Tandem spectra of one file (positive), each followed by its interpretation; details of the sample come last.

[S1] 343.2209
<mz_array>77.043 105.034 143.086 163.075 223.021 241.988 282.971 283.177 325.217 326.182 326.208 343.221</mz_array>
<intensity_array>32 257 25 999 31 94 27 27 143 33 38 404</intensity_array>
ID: Tentative formulas, best first: C17H31N2O5+ (score 0.12, explains 53%). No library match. Observed at 49 s.

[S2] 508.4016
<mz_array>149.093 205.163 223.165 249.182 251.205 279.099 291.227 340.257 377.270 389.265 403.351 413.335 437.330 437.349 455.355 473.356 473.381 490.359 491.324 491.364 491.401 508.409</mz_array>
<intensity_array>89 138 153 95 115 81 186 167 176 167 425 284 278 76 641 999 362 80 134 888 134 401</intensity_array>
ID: Best ion formula, uncertain: C30H54NO5+. This spectrum alone may not be enough to confirm it. Observed at 50 s.

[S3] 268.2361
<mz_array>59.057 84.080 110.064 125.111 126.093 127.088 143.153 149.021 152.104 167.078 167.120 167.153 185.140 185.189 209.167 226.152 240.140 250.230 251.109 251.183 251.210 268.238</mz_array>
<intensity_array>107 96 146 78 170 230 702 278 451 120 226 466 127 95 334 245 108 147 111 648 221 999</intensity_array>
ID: Precursor loses NH3 to 251.210. Fragments with one fitting formula: 143.153 C8H19N2+, 84.080 C5H10N+. No confident formula. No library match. Observed at 54 s.

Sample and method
Study organism: Homo sapiens
Dataset: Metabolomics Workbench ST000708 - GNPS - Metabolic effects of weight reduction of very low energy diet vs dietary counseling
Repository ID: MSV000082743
